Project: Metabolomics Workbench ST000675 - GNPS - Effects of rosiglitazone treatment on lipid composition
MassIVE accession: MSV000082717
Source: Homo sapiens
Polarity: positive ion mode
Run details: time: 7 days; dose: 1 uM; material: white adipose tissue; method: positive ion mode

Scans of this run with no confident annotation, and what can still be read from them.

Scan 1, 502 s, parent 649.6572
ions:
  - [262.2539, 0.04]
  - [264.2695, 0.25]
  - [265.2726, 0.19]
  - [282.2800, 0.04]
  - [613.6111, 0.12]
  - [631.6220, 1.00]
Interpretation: Tentative composition C42H85N2O2+. Another ion of the same compound would help confirm this. Confidence 0.70.
Annotated peaks: m/z 264.2695 C18H34N+

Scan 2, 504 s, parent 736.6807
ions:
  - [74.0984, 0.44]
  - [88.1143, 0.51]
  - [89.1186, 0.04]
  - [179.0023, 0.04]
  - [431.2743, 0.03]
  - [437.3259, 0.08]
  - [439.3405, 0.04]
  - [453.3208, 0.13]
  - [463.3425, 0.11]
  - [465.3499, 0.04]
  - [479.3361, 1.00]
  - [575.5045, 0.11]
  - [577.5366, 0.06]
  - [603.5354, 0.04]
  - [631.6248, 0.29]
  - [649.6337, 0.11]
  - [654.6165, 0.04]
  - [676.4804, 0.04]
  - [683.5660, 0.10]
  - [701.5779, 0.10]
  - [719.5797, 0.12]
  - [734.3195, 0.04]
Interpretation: Tentative composition C46H90NO5+.

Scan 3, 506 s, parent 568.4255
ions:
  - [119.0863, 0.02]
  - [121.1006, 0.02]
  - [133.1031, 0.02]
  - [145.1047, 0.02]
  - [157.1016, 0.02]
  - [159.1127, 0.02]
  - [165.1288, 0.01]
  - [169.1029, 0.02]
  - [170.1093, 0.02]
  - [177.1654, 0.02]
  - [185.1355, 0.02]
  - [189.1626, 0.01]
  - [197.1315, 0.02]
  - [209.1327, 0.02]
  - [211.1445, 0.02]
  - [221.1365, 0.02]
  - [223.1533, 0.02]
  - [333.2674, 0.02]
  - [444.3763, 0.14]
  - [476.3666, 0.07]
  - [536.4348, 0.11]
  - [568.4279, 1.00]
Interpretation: Fragments with one fitting formula: 165.1288 C11H17O+, 157.1016 C12H13+, 119.0863 C9H11+. No confident formula. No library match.

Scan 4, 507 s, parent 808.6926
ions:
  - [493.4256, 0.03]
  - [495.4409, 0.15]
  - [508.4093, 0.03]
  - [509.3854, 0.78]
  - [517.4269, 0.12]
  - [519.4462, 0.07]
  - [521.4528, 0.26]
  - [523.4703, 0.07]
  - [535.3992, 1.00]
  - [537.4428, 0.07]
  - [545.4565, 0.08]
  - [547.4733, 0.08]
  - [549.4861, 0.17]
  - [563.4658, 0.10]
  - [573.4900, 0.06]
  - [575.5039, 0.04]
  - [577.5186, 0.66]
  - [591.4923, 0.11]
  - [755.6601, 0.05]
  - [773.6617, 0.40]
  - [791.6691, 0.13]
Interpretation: Neutral losses: NH3 to 791.6691, H2O + NH3 to 773.6617. No confident formula. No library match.

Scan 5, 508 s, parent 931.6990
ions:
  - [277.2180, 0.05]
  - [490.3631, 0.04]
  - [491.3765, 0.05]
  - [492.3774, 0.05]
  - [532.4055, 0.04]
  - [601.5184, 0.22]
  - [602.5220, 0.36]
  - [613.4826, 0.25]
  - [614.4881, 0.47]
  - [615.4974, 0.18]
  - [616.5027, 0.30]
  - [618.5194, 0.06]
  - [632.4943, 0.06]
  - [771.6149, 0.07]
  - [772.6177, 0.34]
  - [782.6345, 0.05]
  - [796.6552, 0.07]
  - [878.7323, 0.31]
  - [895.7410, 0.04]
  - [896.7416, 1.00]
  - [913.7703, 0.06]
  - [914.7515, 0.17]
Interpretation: Composition C57H96NaO8+; not identified further. Class: Glycerolipids. Another ion of the same compound would help confirm this. Confidence 0.91.
Annotated peaks: m/z 491.3765 C30H51O5+; m/z 277.2180 C18H29O2+

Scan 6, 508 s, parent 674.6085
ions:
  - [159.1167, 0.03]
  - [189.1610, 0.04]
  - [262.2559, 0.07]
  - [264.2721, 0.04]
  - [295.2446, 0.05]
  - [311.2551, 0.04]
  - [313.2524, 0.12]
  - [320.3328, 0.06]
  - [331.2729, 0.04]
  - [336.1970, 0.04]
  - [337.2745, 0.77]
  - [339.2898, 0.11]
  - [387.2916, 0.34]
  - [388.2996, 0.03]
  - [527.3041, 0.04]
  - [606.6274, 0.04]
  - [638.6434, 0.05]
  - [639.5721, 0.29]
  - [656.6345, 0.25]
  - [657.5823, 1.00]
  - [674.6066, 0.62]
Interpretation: Tentative composition C43H80NO4+.
Annotated peaks: m/z 674.6066 C43H80NO4+ (precursor); m/z 657.5823 C43H77O4+ (NH3 lost); m/z 639.5721 C43H75O3+ (H2O + NH3 lost); m/z 339.2898 C21H39O3+; m/z 337.2745 C21H37O3+; m/z 320.3328 C22H42N+; m/z 313.2524 C22H33O+; m/z 295.2446 C22H31+

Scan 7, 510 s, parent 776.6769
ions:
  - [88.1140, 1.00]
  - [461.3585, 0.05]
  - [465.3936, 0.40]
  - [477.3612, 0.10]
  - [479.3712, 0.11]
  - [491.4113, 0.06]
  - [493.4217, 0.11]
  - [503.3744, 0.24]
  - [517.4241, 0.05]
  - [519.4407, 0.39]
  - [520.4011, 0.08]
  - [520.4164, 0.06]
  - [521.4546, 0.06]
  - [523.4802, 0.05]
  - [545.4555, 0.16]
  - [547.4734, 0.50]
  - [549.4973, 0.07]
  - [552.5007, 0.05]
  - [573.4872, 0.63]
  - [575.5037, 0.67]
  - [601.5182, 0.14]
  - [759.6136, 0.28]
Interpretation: Composition C48H90NO6+; not identified further. Class: Glycerolipids. Confidence 0.95.
Annotated peaks: m/z 601.5182 C39H69O4+ (C9H21NO2 lost); m/z 575.5037 C37H67O4+; m/z 573.4872 C37H65O4+; m/z 552.5007 C34H66NO4+; m/z 547.4734 C35H63O4+; m/z 545.4555 C35H61O4+; m/z 521.4546 C33H61O4+; m/z 520.4011 C31H54NO5+; m/z 519.4407 C33H59O4+; m/z 517.4241 C33H57O4+; m/z 491.4113 C31H55O4+; m/z 479.3712 C29H51O5+; m/z 477.3612 C29H49O5+; m/z 465.3936 C29H53O4+

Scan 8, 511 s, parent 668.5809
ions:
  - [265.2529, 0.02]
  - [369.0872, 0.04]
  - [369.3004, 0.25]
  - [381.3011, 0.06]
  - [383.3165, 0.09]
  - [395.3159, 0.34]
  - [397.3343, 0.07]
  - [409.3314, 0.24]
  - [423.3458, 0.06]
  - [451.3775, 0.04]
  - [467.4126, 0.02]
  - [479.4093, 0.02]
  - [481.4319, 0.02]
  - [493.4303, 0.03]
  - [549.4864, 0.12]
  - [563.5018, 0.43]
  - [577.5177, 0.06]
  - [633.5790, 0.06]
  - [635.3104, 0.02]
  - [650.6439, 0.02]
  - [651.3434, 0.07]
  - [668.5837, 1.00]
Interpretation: Tentative composition C40H78NO6+.
Annotated peaks: m/z 668.5837 C40H78NO6+ (precursor); m/z 577.5177 C37H69O4+ (C3H9NO2 lost); m/z 563.5018 C36H67O4+ (C4H11NO2 lost); m/z 549.4864 C35H65O4+ (C5H13NO2 lost); m/z 493.4303 C31H57O4+ (C9H21NO2 lost); m/z 479.4093 C30H55O4+ (C10H23NO2 lost); m/z 467.4126 C29H55O4+; m/z 451.3775 C28H51O4+; m/z 423.3458 C26H47O4+; m/z 409.3314 C25H45O4+; m/z 397.3343 C24H45O4+; m/z 395.3159 C24H43O4+; m/z 383.3165 C23H43O4+; m/z 381.3011 C23H41O4+; m/z 369.3004 C22H41O4+; m/z 265.2529 C18H33O+

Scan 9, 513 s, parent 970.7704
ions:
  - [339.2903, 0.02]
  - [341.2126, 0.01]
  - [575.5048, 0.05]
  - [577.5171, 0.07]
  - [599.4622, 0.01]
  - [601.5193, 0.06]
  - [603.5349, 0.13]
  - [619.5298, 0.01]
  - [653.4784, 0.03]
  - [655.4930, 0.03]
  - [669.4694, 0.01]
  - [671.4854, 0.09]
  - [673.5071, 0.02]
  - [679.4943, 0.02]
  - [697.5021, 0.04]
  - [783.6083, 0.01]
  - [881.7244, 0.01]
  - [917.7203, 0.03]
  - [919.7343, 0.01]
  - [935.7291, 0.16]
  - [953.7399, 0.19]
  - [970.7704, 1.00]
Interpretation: Tentative composition C59H104NO9+.
Annotated peaks: m/z 970.7704 C59H104NO9+ (precursor); m/z 953.7399 C59H101O9+ (NH3 lost); m/z 935.7291 C59H99O8+ (H2O + NH3 lost); m/z 917.7203 C59H97O7+ (2 H2O + NH3 lost); m/z 881.7244 C56H97O7+ (C3H7NO2 lost); m/z 783.6083 C49H83O7+ (C10H21NO2 lost); m/z 697.5021 C43H69O7+; m/z 673.5071 C41H69O7+; m/z 671.4854 C41H67O7+; m/z 669.4694 C41H65O7+; m/z 655.4930 C41H67O6+; m/z 653.4784 C41H65O6+; m/z 619.5298 C39H71O5+; m/z 603.5349 C39H71O4+; m/z 601.5193 C39H69O4+; m/z 577.5171 C37H69O4+; m/z 575.5048 C37H67O4+; m/z 341.2126 C22H29O3+; m/z 339.2903 C21H39O3+

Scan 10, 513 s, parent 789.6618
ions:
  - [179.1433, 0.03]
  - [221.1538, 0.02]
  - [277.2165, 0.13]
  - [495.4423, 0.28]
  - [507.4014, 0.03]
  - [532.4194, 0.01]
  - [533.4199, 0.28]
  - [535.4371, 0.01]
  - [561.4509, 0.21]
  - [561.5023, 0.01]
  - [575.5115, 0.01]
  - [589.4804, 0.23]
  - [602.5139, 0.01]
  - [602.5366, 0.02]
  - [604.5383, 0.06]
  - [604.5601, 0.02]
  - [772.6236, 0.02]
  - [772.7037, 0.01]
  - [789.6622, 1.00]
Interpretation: Tentative composition C47H90NaO7+.
Annotated peaks: m/z 789.6622 C47H90NaO7+ (precursor); m/z 589.4804 C35H66NaO5+; m/z 561.4509 C33H62NaO5+; m/z 533.4199 C31H58NaO5+; m/z 221.1538 C14H21O2+; m/z 179.1433 C12H19O+

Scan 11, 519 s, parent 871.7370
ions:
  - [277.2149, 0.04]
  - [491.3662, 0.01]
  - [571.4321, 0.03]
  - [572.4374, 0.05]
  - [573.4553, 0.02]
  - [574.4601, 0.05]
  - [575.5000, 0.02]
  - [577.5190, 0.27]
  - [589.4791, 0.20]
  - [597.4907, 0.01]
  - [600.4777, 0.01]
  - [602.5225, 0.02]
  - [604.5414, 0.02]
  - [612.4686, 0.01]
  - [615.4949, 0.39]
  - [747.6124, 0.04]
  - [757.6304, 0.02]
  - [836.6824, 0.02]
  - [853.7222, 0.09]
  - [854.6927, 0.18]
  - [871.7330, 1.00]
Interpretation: Tentative composition C55H99O7+. Another ion of the same compound would help confirm this. Confidence 0.67.
Annotated peaks: m/z 871.7330 C55H99O7+ (precursor); m/z 853.7222 C55H97O6+ (H2O lost); m/z 757.6304 C48H85O6+ (C7H14O lost); m/z 747.6124 C46H83O7+ (C9H16 lost); m/z 615.4949 C39H67O5+; m/z 589.4791 C37H65O5+; m/z 577.5190 C37H69O4+; m/z 575.5000 C37H67O4+; m/z 573.4553 C36H61O5+; m/z 571.4321 C36H59O5+; m/z 277.2149 C18H29O2+

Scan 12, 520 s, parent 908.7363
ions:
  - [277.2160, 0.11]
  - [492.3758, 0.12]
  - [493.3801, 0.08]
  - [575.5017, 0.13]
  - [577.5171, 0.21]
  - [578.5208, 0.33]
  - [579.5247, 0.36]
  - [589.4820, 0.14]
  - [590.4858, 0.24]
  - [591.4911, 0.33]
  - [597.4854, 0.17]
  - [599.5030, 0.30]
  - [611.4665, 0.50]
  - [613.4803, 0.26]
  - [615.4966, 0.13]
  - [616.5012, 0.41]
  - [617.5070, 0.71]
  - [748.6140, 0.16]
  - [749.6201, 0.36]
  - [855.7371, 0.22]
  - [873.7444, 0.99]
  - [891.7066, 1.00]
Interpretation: Tentative composition C55H99NNaO7+. Another ion of the same compound would help confirm this. Confidence 0.79.
Annotated peaks: m/z 891.7066 C55H96NaO7+ (NH3 lost)

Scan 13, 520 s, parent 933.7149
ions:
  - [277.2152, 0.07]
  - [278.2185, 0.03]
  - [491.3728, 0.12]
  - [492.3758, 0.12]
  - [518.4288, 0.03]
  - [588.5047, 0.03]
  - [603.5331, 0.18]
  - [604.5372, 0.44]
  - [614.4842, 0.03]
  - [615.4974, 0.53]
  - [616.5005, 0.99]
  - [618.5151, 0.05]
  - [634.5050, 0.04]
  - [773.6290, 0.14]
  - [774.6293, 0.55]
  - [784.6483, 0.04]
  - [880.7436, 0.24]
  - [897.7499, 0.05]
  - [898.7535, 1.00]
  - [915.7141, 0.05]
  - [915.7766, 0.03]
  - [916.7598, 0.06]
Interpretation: Composition C57H98NaO8+; not identified further. Class: Glycerolipids. Another ion of the same compound would help confirm this. Confidence 0.92.
Annotated peaks: m/z 915.7141 C57H96NaO7+ (H2O lost)

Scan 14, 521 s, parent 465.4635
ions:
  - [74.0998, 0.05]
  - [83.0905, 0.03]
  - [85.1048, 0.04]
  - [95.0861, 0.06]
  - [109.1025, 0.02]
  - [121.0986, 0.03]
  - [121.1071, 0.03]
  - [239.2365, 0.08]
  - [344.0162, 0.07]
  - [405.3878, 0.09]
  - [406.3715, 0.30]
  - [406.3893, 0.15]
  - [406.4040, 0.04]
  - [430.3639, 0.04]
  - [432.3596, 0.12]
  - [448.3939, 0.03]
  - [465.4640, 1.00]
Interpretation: Neutral losses: C3H9N to 406.3893. Fragments with one fitting formula: 109.1025 C8H13+, 95.0861 C7H11+. No confident formula. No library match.

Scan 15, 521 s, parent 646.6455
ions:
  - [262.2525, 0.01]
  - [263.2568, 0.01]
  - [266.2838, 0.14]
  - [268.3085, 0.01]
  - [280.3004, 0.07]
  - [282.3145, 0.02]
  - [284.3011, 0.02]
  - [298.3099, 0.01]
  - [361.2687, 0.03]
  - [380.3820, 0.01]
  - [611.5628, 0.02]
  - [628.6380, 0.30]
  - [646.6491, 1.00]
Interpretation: Likely formula C43H85NO3 ([M+H-H2O]+, ion C43H84NO2+). Confidence 0.72.
Annotated peaks: m/z 646.6491 C43H84NO2+ (precursor); m/z 628.6380 C43H82NO+ (H2O lost); m/z 298.3099 C19H40NO+; m/z 282.3145 C19H40N+; m/z 280.3004 C19H38N+; m/z 266.2838 C18H36N+
